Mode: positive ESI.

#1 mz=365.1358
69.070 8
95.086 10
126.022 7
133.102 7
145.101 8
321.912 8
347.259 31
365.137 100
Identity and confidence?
Tentative composition C20H22NaO5+. A better scan would help confirm this. Elutes at 6.6 min.

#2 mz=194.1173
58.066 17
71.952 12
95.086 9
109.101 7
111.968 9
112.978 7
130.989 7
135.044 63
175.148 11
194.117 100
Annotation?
C11H16NO2+; most likely C11H16NO2 as [M]+. No structure assigned. (p = 0.75). Elutes at 6.6 min.
Peaks:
194.117 precursor
135.044 C8H7O2+ (C3H9N lost)
109.101 C8H13+ (C3H3NO2 lost)
95.086 C7H11+ (C4H5NO2 lost)
58.066 C3H8N+ (C8H8O2 lost)
Ranked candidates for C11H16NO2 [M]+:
(4-carboxyphenyl)methyl-trimethylazanium, C[N+](C)(C)Cc1ccc(C(=O)O)cc1 0.48
(3-carboxyphenyl)methyl-trimethylazanium, C[N+](C)(C)Cc1cccc(C(=O)O)c1 0.03
other 0.49

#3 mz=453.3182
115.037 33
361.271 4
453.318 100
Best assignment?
C24H46NaO6+; most likely C24H46O6 as [M+Na]+. No structure assigned. (p = 0.99). Elutes at 6.6 min.
Peaks:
453.318 precursor
361.271 C21H38NaO3+ (C3H8O3 lost)
115.037 C3H8NaO3+

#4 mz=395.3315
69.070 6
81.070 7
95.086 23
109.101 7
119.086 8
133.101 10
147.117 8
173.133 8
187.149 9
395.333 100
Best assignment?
Tentative composition C28H43O+. A better scan would help confirm this. (p = 0.75). Elutes at 6.6 min.
Peaks:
395.333 precursor
187.149 C14H19+
173.133 C13H17+
147.117 C11H15+
133.101 C10H13+
119.086 C9H11+
109.101 C8H13+
95.086 C7H11+
81.070 C6H9+
69.070 C5H9+
Ranked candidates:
ergosta-5,7,22,24(28)-tetraen-3beta-ol, C=C(C=CC(C)C1CCC2C3=CC=C4CC(O)CCC4(C)C3CCC21C)C(C)C as [M+H]+ 0.21
C#CC(C)(O)CCC(C)C1CCC2C3CC=C4CC(C)(O)CCC4(C)C3CCC12C as [M+H-H2O]+ 0.05
other 0.74

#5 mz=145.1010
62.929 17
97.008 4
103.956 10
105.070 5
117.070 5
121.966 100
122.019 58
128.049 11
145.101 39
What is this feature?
Tentative composition C11H13+. Possibly formed in the source. Much of the strong signal is not assigned to this ion. Elutes at 6.6 min.

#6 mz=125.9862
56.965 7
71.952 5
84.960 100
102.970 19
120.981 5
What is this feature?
Reads as calcium adduct ion (CaC3H4NO2+). (p = 0.65). Elutes at 6.7 min.

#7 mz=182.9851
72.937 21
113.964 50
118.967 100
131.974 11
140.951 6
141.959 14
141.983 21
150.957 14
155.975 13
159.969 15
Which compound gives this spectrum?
Likely inorganic or metal-containing ion. (p = 0.80). Elutes at 6.7 min.

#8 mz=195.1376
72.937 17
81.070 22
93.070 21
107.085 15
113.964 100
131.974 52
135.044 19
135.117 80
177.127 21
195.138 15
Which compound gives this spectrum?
C12H19O2+; most likely C12H18O2 as [M+H]+. No structure assigned. Elutes at 6.8 min.

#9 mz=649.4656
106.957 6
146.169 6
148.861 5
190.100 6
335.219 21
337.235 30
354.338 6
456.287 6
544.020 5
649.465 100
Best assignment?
Tentative composition C38H65O8+. Another ion of the same compound would help confirm this. Elutes at 6.8 min.

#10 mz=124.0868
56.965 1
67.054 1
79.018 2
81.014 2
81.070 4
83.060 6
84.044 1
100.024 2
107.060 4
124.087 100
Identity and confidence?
The ion is C6H10N3+. Elutes at 6.8 min.

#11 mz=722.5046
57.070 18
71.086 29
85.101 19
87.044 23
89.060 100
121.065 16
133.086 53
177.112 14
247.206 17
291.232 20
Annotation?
[M+NH4]+ of C37H68O12; a weak lead is CCCCCCCCCc1ccc(OCCOCCOCCOCCOCCOCCOCCOCCOCCOCCOCCO)cc1 or something close to it. Likely class: Phenol ethers. (p = 0.52). Elutes at 6.8 min.
Peaks:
291.232 C19H31O2+
247.206 C17H27O+
177.112 C8H17O4+
133.086 C6H13O3+
121.065 C8H9O+
89.060 C4H9O2+
87.044 C4H7O2+
85.101 C6H13+
71.086 C5H11+
57.070 C4H9+
Ranked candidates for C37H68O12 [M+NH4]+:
CCCCCCCCCc1ccc(OCCOCCOCCOCCOCCOCCOCCOCCOCCOCCOCCO)cc1 0.37
CCCCCCC(C)(C)c1ccc(OCCOCCOCCOCCOCCOCCOCCOCCOCCOCCOCCO)cc1 0.11
CCC(C)CCC(CC)c1ccc(OCCOCCOCCOCCOCCOCCOCCOCCOCCOCCOCCO)cc1 0.06
other 0.46

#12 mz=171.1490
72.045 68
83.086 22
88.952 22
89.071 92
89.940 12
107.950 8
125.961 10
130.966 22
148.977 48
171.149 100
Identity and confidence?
C9H19N2O+; most likely C9H18N2O as [M+H]+. No structure assigned. (p = 0.87). Elutes at 6.8 min.
Peaks:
171.149 precursor
89.071 C3H9N2O+ (C6H10 lost)
83.086 C6H11+ (C3H8N2O lost)
72.045 C3H6NO+ (C6H13N lost)
Ranked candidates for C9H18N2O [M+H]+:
3-Cyclohexyl-1,1-dimethylurea, CN(C)C(=O)NC1CCCCC1 0.24
other 0.76

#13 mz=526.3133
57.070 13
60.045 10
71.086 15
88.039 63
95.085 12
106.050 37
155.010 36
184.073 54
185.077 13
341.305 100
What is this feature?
Tentatively the lipid LPS 18:0 (C24H48NO9P, [M+H]+). (p = 0.92). Elutes at 6.8 min.
Peaks:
341.305 C21H41O3+ (C3H8NO6P lost)
184.073 C5H15NO4P+
155.010 C3H8O5P+
106.050 C3H8NO3+
95.085 C7H11+
88.039 C3H6NO2+
71.086 C5H11+
60.045 C2H6NO+
57.070 C4H9+

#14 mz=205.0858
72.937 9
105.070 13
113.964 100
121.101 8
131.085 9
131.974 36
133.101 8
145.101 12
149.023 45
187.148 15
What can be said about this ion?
The ion is C12H13O3+. Much of the strong signal is not assigned to this ion. Elutes at 6.8 min.

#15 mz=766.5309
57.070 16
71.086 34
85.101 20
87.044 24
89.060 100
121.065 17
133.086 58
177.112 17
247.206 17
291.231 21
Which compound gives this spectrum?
[M+NH4]+ of C39H72O13; a weak lead is CCCCCCCCCc1ccc(OCCOCCOCCOCCOCCOCCOCCOCCOCCOCCOCCOCCO)cc1 or something close to it. Likely class: Phenol ethers. (p = 0.53). Elutes at 6.8 min.
Peaks:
291.231 C19H31O2+
247.206 C17H27O+
177.112 C8H17O4+
133.086 C6H13O3+
121.065 C8H9O+
89.060 C4H9O2+
87.044 C4H7O2+
85.101 C6H13+
71.086 C5H11+
57.070 C4H9+
Ranked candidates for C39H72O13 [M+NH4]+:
CCCCCCCCCc1ccc(OCCOCCOCCOCCOCCOCCOCCOCCOCCOCCOCCOCCO)cc1 0.34
CCCCCCC(C)(C)c1ccc(OCCOCCOCCOCCOCCOCCOCCOCCOCCOCCOCCOCCO)cc1 0.10
CCC(C)CCC(CC)c1ccc(OCCOCCOCCOCCOCCOCCOCCOCCOCCOCCOCCOCCO)cc1 0.06
CCCCC(CCCC)c1ccc(OCCOCCOCCOCCOCCOCCOCCOCCOCCOCCOCCOCCO)cc1 0.03
other 0.47

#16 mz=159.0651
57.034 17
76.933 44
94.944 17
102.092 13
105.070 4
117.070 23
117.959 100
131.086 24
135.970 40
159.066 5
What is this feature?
Likely inorganic or metal-containing ion. A better scan would help confirm this. (p = 0.78). Elutes at 6.8 min.

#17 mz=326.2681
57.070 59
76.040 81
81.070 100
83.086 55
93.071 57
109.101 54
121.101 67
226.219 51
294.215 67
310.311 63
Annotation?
Likely the lipid FA 17:1 amide of glycine (C19H35NO3, [M+H]+). (p = 0.71). Elutes at 6.9 min.
Peaks:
121.101 C9H13+
109.101 C8H13+
93.071 C7H9+
83.086 C6H11+
81.070 C6H9+
76.040 C2H6NO2+
57.070 C4H9+

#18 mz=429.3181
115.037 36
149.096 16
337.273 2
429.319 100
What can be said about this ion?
C22H46NaO6+; most likely C22H46O6 as [M+Na]+. No structure assigned. (p = 0.73). Elutes at 6.9 min.
Peaks:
429.319 precursor
337.273 C21H37O3+ (CH9NaO3 lost)
149.096 C10H13O+
115.037 C3H8NaO3+

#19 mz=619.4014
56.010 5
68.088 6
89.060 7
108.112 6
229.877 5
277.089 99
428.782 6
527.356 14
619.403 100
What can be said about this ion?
Fragments with one fitting formula: 89.060 C4H9O2+. Tentative formulas, best first: C36H59O6S+ (58% of fragment height). Elutes at 6.9 min.

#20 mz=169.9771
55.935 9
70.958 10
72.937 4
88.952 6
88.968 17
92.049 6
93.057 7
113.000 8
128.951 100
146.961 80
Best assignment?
Likely inorganic or metal-containing ion. (p = 0.80). Elutes at 6.9 min.

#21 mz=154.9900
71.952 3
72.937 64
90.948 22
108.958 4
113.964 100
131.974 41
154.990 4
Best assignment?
Likely inorganic or metal-containing ion. (p = 0.80). Elutes at 6.9 min.

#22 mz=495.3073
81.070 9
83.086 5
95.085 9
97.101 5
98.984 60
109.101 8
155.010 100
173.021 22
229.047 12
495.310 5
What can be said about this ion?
C24H48O8P+; most likely C24H47O8P as [M+H]+. No structure assigned. Likely class: Glycerophospholipids. (p = 0.99). Elutes at 6.9 min.
Peaks:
495.310 precursor
229.047 C6H14O7P+
173.021 C3H10O6P+
155.010 C3H8O5P+
109.101 C8H13+
98.984 H4O4P+
97.101 C7H13+
95.085 C7H11+
83.086 C6H11+
81.070 C6H9+

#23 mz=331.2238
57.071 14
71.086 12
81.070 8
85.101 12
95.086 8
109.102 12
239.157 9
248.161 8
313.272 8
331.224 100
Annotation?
Tentative composition C19H32NaO3+. Another ion of the same compound would help confirm this. (p = 0.85). Elutes at 6.9 min.
Peaks:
331.224 precursor
109.102 C8H13+
95.086 C7H11+
85.101 C6H13+
81.070 C6H9+
71.086 C5H11+
57.071 C4H9+

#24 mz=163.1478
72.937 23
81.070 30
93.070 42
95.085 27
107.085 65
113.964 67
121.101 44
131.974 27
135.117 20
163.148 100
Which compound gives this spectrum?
The ion is C12H19+. Possibly formed in the source. (p = 0.99). Elutes at 7.0 min.
Peaks:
163.148 precursor
135.117 C10H15+ (C2H4 lost)
121.101 C9H13+ (C3H6 lost)
107.085 C8H11+ (C4H8 lost)
95.085 C7H11+ (C5H8 lost)
93.070 C7H9+ (C5H10 lost)
81.070 C6H9+ (C6H10 lost)

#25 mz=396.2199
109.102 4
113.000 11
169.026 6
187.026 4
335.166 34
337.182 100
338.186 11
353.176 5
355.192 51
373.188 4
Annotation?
Tentative formulas, best first: C21H34NO4S+ (69% of fragment height). The first would be C21H33NO4S as [M+H]+. Under C21H34NO4S+: fragment formulas: 355.192 C19H31O4S+, 353.176 C19H29O4S+, 337.182 C19H29O3S+, 335.166 C19H27O3S+, 109.102 C8H13+. Elutes at 7.0 min.

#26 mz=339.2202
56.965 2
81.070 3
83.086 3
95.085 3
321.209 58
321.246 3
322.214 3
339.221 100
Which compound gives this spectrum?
Precursor loses H2O to 321.209. Tentative formulas, best first: C17H31N4OS+ (73% of fragment height). The first would be C17H30N4OS as [M+H]+. Under C17H31N4OS+: assigned ions: 321.209 C17H29N4S+, 95.085 C7H11+, 83.086 C6H11+, 81.070 C6H9+. Elutes at 7.0 min.

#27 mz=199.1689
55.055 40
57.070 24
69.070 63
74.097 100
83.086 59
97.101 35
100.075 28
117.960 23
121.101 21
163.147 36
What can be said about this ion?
The ion is C12H23O2+. (p = 1.00). Elutes at 7.0 min.
Peaks:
163.147 C12H19+ (2 H2O lost)
121.101 C9H13+ (C3H10O2 lost)
97.101 C7H13+ (C5H10O2 lost)
83.086 C6H11+ (C6H12O2 lost)
69.070 C5H9+ (C7H14O2 lost)
57.070 C4H9+ (C8H14O2 lost)
55.055 C4H7+ (C8H16O2 lost)
Ranked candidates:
5-Dodecanolide, CCCCCCCC1CCCC(=O)O1 as [M+H]+ 0.30
3-hydroxylauric acid, CCCCCCCCCC(O)CC(=O)O as [M+H-H2O]+ 0.03
other 0.67

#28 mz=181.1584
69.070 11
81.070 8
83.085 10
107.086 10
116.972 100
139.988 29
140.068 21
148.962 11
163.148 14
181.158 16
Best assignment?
The ion is C12H21O+. A better scan would help confirm this. Much of the strong signal is not assigned to this ion. Elutes at 7.0 min.

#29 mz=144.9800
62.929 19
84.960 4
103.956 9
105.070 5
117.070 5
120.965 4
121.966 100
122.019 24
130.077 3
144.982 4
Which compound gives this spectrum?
Likely inorganic or metal-containing ion. (p = 0.80). Elutes at 7.0 min.

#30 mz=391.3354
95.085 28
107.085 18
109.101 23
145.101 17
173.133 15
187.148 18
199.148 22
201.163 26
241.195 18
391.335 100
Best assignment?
Tentative composition C29H43+. (p = 0.74). Elutes at 7.0 min.
Peaks:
391.335 precursor
241.195 C18H25+ (C11H18 lost)
201.163 C15H21+ (C14H22 lost)
199.148 C15H19+ (C14H24 lost)
187.148 C14H19+
173.133 C13H17+
145.101 C11H13+
109.101 C8H13+
107.085 C8H11+
95.085 C7H11+

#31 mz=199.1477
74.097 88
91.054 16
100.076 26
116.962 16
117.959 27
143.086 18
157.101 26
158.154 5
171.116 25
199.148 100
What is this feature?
Tentative composition C15H19+. Elutes at 7.1 min.

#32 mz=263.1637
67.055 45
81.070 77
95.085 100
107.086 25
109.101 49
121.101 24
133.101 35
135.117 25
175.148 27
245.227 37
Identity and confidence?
C16H23O3+; most likely C16H22O3 as [M+H]+. No structure assigned. A better scan would help confirm this. (p = 0.84). Elutes at 7.1 min.
Peaks:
175.148 C13H19+ (C3H4O3 lost)
135.117 C10H15+ (C6H8O3 lost)
133.101 C10H13+ (C6H10O3 lost)
121.101 C9H13+ (C7H10O3 lost)
109.101 C8H13+ (C8H10O3 lost)
107.086 C8H11+ (C8H12O3 lost)
95.085 C7H11+ (C9H12O3 lost)
81.070 C6H9+ (C10H14O3 lost)
67.055 C5H7+ (C11H16O3 lost)

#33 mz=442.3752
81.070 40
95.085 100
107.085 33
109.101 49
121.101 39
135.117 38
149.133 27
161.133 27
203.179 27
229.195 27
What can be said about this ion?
The ion is C30H49O2+. Likely class: Prenol lipids. What was isolated is the M+1 isotope of that ion. (p = 0.95). Elutes at 7.1 min.

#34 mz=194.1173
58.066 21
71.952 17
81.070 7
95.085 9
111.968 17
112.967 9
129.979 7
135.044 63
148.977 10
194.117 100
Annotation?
C11H16NO2+; most likely C11H16NO2 as [M]+. No structure assigned. (p = 0.71). Elutes at 7.1 min.
Peaks:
194.117 precursor
135.044 C8H7O2+ (C3H9N lost)
95.085 C7H11+ (C4H5NO2 lost)
81.070 C6H9+ (C5H7NO2 lost)
58.066 C3H8N+ (C8H8O2 lost)
Ranked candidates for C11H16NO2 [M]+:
(4-carboxyphenyl)methyl-trimethylazanium, C[N+](C)(C)Cc1ccc(C(=O)O)cc1 0.53
other 0.47

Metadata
Organism or sample type: Mus musculus
Mass spectrometer: Q Exactive
Treatment: BBS (control)
Strain: C57BL/6N
Material: stool
Extract: methanol-water (1:1)
Method: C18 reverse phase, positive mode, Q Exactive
Latitude and longitude as deposited: 42.06 N, 87.67 W
Sleep: sleep deprivation
Time: post stress
Dataset: ONR Primary - Stool
